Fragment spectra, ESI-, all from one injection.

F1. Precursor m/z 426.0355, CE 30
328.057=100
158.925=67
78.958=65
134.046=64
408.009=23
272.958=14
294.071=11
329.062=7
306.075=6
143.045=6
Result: Neutral losses: H3PO4 to 328.057. RT = 1.6 min

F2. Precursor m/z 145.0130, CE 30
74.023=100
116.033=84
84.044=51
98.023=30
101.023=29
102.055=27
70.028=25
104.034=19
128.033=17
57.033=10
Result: Neutral losses: CO2 to 101.023. RT = 1.5 min

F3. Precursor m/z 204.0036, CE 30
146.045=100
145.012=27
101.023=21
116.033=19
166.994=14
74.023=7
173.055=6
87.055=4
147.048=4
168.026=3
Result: No annotation. RT = 1.5 min

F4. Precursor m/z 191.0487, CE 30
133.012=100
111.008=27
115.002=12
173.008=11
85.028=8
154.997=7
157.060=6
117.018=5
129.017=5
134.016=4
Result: No confident match or formula. RT = 1.4 min

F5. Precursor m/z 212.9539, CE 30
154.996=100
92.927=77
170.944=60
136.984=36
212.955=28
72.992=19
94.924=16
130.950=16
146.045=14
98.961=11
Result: Reads as inorganic or metal-containing ion. Estimated probability 0.80. RT = 1.5 min

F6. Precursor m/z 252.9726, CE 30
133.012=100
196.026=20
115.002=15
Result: Ion C4H7NaO9P-, likely [M+Na-2H]- of C4H9O9P; structure open. Another ion of the same compound would help confirm this. Estimated probability 0.79. RT = 1.4 min.
Peak assignments: 133.012 = C4H5O5-; 115.002 = C4H3O4-

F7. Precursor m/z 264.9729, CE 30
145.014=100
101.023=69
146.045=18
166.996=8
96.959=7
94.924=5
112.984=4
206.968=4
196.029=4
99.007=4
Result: Best ion formula, uncertain: CH7N4O8P2-. Possibly formed in the source. Some main peaks are unassigned, so the spectrum may be mixed. RT = 1.5 min

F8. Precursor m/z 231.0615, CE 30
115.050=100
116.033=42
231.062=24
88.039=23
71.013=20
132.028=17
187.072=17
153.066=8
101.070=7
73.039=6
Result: Likely 2-[(2-acetamidoacetyl)amino]butanedioic acid, CC(=O)NCC(=O)NC(CC(=O)O)C(=O)O or a close isomer (C8H12N2O6, [M-H]-). Estimated probability 0.75. RT = 1.6 min.
Peak assignments: 231.062 = precursor; 153.066 = C7H9N2O2-; 132.028 = C4H6NO4-; 116.033 = C4H6NO3-; 115.050 = C4H7N2O2-; 101.070 = C4H9N2O-; 88.039 = C3H6NO2-; 71.013 = C3H3O2-
Candidates for C8H12N2O6 [M-H]-, with the chance of each: 75% 2-[(2-acetamidoacetyl)amino]butanedioic acid, CC(=O)NCC(=O)NC(CC(=O)O)C(=O)O; 25% other

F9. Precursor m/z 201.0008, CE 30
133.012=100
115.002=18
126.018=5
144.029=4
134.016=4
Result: Best ion formula, uncertain: C5H6NaO7-. Another ion of the same compound would help confirm this. Estimated probability 0.74. RT = 1.5 min.
Peak assignments: 133.012 = C4H5O5-; 115.002 = C4H3O4-

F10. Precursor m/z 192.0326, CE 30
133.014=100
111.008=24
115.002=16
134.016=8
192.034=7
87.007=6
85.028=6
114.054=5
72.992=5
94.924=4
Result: No annotation. RT = 1.5 min

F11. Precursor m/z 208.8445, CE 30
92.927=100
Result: Reads as inorganic or metal-containing ion. Estimated probability 0.80. RT = 1.4 min

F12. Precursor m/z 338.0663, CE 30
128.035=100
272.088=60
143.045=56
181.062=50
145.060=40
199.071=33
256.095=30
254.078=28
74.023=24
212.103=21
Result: Likely NC(CCC(=O)NC(CS(=O)O)C(=O)NCC(=O)O)C(=O)O or a close isomer (C10H17N3O8S, [M-H]-). Class: Carboxylic acids and derivatives. Estimated probability 0.70. RT = 1.6 min.
Peak assignments: 272.088 = C10H14N3O6-; 212.103 = C9H14N3O3-; 199.071 = C8H11N2O4-; 145.060 = C5H9N2O3-; 143.045 = C5H7N2O3-; 128.035 = C5H6NO3-; 74.023 = C2H4NO2-
Candidates for C10H17N3O8S [M-H]-, with the chance of each: 70% NC(CCC(=O)NC(CS(=O)O)C(=O)NCC(=O)O)C(=O)O; 30% other

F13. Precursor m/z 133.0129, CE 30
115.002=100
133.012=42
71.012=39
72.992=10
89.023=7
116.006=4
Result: Neutral losses: H2O to 115.002. RT = 1.4 min

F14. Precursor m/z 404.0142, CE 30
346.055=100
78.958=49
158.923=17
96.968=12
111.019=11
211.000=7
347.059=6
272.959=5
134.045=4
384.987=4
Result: Best ion formula, uncertain: C10H13ClN5NaO7P-. Another ion of the same compound would help confirm this. RT = 1.6 min

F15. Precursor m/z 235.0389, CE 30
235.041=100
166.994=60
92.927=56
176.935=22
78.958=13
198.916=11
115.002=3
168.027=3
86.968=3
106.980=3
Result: Reads as inorganic or metal-containing ion. Estimated probability 0.80. RT = 1.5 min

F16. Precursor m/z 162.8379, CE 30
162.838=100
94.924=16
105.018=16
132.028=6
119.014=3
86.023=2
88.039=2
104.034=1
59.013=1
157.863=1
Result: Not annotated. RT = 1.4 min

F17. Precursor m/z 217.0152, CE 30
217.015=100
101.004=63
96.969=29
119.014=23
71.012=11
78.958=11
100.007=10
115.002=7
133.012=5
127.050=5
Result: No annotation. RT = 1.4 min

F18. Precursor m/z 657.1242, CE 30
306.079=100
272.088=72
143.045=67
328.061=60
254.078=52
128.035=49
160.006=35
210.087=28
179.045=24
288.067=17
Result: Possibly a dimer of the ion at 328.061. RT = 1.6 min

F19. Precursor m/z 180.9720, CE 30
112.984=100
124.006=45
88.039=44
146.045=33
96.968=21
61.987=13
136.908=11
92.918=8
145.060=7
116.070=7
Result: Reads as inorganic or metal-containing ion. Estimated probability 0.80. RT = 1.5 min

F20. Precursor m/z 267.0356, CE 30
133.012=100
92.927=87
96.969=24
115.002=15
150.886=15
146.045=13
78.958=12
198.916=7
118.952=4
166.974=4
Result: The ion is C8H11O10-. Another ion of the same compound would help confirm this. Some main peaks are unassigned, so the spectrum may be mixed. RT = 1.4 min

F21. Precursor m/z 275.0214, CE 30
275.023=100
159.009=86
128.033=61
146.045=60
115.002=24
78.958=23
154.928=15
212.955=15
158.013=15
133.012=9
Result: Unassigned. RT = 1.5 min

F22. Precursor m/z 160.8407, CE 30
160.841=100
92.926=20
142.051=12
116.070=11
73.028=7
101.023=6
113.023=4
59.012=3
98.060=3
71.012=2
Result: Unknown. The spectrum may be mixed. RT = 1.4 min

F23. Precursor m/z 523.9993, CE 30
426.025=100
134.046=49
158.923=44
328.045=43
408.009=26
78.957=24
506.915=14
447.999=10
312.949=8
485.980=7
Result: Best ion formula, uncertain: C10H17N5O14P3-. RT = 1.4 min

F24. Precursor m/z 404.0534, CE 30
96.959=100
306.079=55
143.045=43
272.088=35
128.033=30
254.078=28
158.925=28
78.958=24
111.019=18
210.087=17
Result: Ranked ion formulas (unconfirmed): C15H13F3N3O5S- (71% of fragment height). RT = 1.6 min

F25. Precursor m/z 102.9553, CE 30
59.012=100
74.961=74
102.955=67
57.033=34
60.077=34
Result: Reads as inorganic or metal-containing ion. A better scan would help confirm this. Estimated probability 0.78. RT = 1.5 min

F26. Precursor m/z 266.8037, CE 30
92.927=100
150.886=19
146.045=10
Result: Likely salt cluster ion: Cl5Na4-. Estimated probability 0.96. RT = 1.4 min

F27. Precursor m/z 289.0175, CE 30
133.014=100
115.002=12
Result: Best ion formula, uncertain: C10H9O10-. Estimated probability 0.56. RT = 1.4 min.
Peak assignments: 133.014 = C4H5O5-; 115.002 = C4H3O4-
Candidates for C10H10O10 [M-H]-, with the chance of each: 10% O=CCC1(O)CC(=O)OC(C(=O)O)CC(=O)OOC1=O; 4% 1,4,7,10,13-pentaoxacyclopentadecane-2,5,8,11,14-pentone, O=C1COC(=O)COC(=O)COC(=O)COC(=O)CO1; 86% other

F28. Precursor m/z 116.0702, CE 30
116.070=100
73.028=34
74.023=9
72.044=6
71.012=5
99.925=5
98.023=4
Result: Neutral losses: C3H6 to 74.023, C2H7N to 71.012. RT = 1.5 min

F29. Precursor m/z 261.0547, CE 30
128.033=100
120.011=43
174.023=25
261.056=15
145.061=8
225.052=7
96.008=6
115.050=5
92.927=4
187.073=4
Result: Best ion formula, uncertain: C9H13N2O5S-. The call may need more than this one scan. Estimated probability 0.77. RT = 1.6 min.
Peak assignments: 261.056 = precursor; 174.023 = C6H8NO3S-; 145.061 = C5H9N2O3-; 128.033 = C5H6NO3-; 120.011 = C3H6NO2S-; 115.050 = C4H7N2O2-; 96.008 = C4H2NO2-

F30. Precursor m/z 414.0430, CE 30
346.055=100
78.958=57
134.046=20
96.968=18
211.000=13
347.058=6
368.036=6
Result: The ion is C11H14N5NaO9P-. Another ion of the same compound would help confirm this. RT = 1.6 min

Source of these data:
Source: Homo sapiens
Mass spectrometer: Agilent 6545 QTOF
This injection: extract: 80% methanol; material: breast cancer cells; strain: MDA-MB-231; genotype: control (empty vector); chromatography: Reversed phase; Agilent InfityLab Poroshell 120 SB-C18 (100 x 2.1mm, 2.7um)
Data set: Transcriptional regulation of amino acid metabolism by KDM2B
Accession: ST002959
